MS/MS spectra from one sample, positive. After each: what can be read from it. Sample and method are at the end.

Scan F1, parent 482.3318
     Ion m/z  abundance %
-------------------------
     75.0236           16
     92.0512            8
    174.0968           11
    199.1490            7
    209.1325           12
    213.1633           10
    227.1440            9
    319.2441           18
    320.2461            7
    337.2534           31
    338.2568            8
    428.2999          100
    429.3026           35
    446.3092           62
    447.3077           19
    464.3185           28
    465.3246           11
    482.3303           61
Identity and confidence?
The ion is C27H48NO4S+. Elutes at 6.0 min.
Peaks:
  482.3303 C27H48NO4S+ precursor
  464.3185 C27H46NO3S+
  446.3092 C27H44NO2S+
  337.2534 C24H33O+
  319.2441 C21H35S+
  213.1633 C16H21+
  209.1325 C16H17+

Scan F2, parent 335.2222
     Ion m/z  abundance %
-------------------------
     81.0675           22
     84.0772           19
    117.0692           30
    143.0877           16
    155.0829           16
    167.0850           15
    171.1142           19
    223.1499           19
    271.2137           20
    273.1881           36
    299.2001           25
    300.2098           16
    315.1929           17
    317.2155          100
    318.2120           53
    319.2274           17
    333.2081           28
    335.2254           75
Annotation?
Neutral losses: 2 H2O to 299.2001. By mass alone: 117.0692 C9H9+. No formula scored well. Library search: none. Elutes at 6.0 min.

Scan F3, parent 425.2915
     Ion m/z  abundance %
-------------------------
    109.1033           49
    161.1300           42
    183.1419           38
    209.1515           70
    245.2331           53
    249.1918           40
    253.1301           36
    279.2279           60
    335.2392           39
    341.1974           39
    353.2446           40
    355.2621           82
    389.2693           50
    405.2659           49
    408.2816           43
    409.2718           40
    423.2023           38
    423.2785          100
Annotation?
Tentative composition C24H41O6+. This scan alone may not settle the call. Much of the strong signal is not assigned to this ion. Elutes at 5.9 min.

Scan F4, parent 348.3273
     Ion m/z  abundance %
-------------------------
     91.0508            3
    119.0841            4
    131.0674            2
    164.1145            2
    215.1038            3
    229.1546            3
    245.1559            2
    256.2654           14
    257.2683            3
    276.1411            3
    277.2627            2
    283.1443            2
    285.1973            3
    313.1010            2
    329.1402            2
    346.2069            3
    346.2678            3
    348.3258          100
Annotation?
Tentative composition C23H42NO+. This scan alone may not settle the call. Elutes at 5.9 min.

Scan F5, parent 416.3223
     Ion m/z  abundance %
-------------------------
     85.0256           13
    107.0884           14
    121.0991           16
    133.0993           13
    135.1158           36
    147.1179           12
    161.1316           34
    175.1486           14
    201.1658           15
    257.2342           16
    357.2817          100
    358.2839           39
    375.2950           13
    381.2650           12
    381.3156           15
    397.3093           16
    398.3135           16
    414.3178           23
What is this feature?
By mass alone: 161.1316 C12H17+. No formula scored well. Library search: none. Elutes at 5.9 min.

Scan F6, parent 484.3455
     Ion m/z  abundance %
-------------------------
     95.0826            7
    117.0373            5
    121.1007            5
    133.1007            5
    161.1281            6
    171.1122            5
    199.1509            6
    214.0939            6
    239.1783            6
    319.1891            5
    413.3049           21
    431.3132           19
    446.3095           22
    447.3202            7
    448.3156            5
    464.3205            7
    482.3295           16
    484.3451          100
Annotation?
Tentative composition C27H50NO4S+. Elutes at 5.9 min.

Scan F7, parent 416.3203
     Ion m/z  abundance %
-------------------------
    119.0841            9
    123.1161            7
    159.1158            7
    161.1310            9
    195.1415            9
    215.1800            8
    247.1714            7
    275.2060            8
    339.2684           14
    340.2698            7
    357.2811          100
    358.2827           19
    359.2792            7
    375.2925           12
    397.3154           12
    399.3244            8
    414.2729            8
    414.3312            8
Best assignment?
By mass alone: 123.1161 C9H15+. Formula candidates: C23H46NO3S+ 0.37. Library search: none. Elutes at 5.9 min.

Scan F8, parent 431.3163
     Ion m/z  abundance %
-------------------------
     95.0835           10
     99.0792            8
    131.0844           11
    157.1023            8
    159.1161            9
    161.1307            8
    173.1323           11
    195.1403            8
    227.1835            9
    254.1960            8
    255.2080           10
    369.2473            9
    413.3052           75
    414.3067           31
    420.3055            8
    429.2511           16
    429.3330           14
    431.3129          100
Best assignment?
The ion is C27H43O4+. Elutes at 5.9 min.

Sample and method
Organism: Mus musculus
Mass spectrometer: maXis
Preparation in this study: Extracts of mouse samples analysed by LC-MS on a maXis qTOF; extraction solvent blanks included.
Genotype: Iga knockout
Model: MUP-uPA
Title: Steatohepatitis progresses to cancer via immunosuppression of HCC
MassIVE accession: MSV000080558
